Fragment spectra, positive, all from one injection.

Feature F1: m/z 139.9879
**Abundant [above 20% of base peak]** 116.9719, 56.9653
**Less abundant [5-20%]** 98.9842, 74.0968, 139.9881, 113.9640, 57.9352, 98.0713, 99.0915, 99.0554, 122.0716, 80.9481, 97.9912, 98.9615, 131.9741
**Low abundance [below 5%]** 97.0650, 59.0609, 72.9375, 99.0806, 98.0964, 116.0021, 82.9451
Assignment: Reads as inorganic or metal-containing ion. RT = 4.5 min

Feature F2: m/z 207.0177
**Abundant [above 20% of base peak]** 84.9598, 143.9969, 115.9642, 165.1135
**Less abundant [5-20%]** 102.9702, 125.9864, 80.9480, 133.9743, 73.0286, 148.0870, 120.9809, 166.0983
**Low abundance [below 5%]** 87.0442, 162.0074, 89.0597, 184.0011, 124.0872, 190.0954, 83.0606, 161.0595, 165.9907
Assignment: Reads as inorganic or metal-containing ion. RT = 4.5 min

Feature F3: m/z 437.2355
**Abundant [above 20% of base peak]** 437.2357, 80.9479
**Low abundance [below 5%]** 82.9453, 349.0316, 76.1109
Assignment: Best ion formula, uncertain: C18H38NaO10+. This ion alone may not settle the call. RT = 4.5 min

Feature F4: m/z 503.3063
**Abundant [above 20% of base peak]** 89.0598 [C4H9O2+], 133.0861, 73.0287 [C3H5O2+]
**Less abundant [5-20%]** 177.1124, 80.9482, 87.0442 [C4H7O2+]
**Low abundance [below 5%]** 447.3497, 315.9937, 205.1065, 110.0410, 73.0652, 283.8291, 338.2440, 251.2390, 115.1359
Assignment: Likely undecaethylene glycol, OCCOCCOCCOCCOCCOCCOCCOCCOCCOCCOCCO (C22H46O12, [M+H]+). Likely class: Organooxygen compounds. RT = 4.5 min.
Structure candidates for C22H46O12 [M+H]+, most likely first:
  undecaethylene glycol, OCCOCCOCCOCCOCCOCCOCCOCCOCCOCCOCCO: 0.85
  not listed: 0.15

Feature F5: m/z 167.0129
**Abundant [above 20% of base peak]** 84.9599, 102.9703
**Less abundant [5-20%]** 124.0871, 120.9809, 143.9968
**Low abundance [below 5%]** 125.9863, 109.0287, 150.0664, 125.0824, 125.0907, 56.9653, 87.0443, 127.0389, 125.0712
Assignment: Probably not a sample metabolite as such: calcium adduct ion, CaC5H7N2O2+. RT = 4.5 min

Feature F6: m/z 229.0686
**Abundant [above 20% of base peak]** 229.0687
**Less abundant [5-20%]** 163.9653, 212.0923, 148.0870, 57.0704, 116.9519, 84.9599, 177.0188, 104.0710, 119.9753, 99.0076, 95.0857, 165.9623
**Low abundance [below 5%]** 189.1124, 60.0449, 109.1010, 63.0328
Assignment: Fragments with one fitting formula: 148.0870 C8H10N3+, 99.0076 C4H3O3+, 60.0449 C2H6NO+, 57.0704 C4H9+. No confident formula. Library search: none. RT = 4.5 min

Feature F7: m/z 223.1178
**Abundant [above 20% of base peak]** 73.0287 [C3H5O2+], 89.0597 [C4H9O2+]
**Less abundant [5-20%]** 133.0860, 155.9747, 113.9637, 200.9723, 159.9692, 177.9563, 141.9586, 195.1231 [C8H19O5+ (CO lost)]
**Low abundance [below 5%]** 107.0703 [C4H11O3+], 156.9828, 131.9743, 151.0967, 177.1123, 158.9724, 174.9934, 112.9669, 140.9616, 132.9588, 137.9641, 72.9374
Assignment: Likely 2-[2-[2-(2-hydroxyethoxy)ethoxy]ethoxy]ethyl formate, O=COCCOCCOCCOCCO (C9H18O6, [M+H]+). RT = 4.6 min.
Structure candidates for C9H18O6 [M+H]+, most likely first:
  2-[2-[2-(2-hydroxyethoxy)ethoxy]ethoxy]ethyl formate, O=COCCOCCOCCOCCO: 0.77
  not listed: 0.23

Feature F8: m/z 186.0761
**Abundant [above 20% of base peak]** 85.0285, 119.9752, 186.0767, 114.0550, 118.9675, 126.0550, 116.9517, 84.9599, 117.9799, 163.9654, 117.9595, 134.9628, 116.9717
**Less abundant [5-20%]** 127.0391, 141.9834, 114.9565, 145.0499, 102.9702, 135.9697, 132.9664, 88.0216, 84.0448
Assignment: Mass differences fit C2H4O2 to 126.0550. Fragments with one fitting formula: 127.0391 C6H7O3+, 126.0550 C6H8NO2+, 114.0550 C5H8NO2+, 85.0285 C4H5O2+, 84.0448 C4H6NO+. No confident formula. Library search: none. RT = 4.6 min

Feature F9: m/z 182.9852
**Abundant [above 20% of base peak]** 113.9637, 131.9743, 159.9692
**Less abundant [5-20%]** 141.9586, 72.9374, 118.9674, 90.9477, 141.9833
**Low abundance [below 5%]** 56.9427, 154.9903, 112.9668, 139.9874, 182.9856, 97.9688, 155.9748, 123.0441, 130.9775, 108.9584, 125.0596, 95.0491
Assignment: Reads as inorganic or metal-containing ion. RT = 4.6 min

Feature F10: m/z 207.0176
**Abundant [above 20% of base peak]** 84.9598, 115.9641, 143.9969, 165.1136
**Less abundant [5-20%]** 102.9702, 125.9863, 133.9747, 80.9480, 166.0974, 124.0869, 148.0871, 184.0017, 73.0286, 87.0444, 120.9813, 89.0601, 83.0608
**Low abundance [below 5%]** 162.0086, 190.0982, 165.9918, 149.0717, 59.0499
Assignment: Reads as inorganic or metal-containing ion. This scan alone may not settle the call. RT = 4.6 min

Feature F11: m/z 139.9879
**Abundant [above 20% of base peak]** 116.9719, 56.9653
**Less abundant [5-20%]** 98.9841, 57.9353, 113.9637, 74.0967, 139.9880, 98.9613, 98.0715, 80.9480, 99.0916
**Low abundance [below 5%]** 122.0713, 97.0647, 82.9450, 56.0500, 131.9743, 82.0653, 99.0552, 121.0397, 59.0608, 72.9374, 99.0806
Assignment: Reads as inorganic or metal-containing ion. RT = 4.7 min

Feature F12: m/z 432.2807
**Abundant [above 20% of base peak]** 89.0598 [C4H9O2+], 133.0860
**Less abundant [5-20%]** 177.1123, 415.2540 [C18H39O10+ (NH3 lost)], 87.0441 [C4H7O2+], 80.9480
**Low abundance [below 5%]** 82.9451, 131.0700, 90.0632, 107.0704, 134.0895, 221.1397, 73.0649, 371.2284, 327.2034
Assignment: Likely Nonaethylene glycol, OCCOCCOCCOCCOCCOCCOCCOCCOCCO (C18H38O10, [M+NH4]+). RT = 4.7 min.
Structure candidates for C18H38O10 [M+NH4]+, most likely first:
  Nonaethylene glycol, OCCOCCOCCOCCOCCOCCOCCOCCOCCO: 0.88
  not listed: 0.12

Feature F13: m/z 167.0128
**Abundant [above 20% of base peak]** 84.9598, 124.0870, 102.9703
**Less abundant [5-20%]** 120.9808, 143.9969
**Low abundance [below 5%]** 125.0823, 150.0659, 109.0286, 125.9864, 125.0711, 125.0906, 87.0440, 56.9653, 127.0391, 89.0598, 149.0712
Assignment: Probably not a sample metabolite as such: calcium adduct ion, CaC5H7N2O2+. RT = 4.7 min

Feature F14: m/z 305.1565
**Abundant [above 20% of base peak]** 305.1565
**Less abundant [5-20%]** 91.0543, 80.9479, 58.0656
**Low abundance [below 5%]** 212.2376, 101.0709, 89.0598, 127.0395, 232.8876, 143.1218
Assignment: The ion is C12H26NaO7+. This ion alone may not settle the call. RT = 4.7 min

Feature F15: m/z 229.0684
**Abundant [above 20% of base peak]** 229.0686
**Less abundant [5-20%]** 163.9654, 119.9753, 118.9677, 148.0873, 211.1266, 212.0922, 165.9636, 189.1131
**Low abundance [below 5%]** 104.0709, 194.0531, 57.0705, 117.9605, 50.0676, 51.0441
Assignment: Fragments with one fitting formula: 57.0705 C4H9+. No confident formula. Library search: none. RT = 4.7 min

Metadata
Mass spectrometer: Q Exactive
Run type: blank
Method: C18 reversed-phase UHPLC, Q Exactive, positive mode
Project: EMP 500 Metabolomics
Accession: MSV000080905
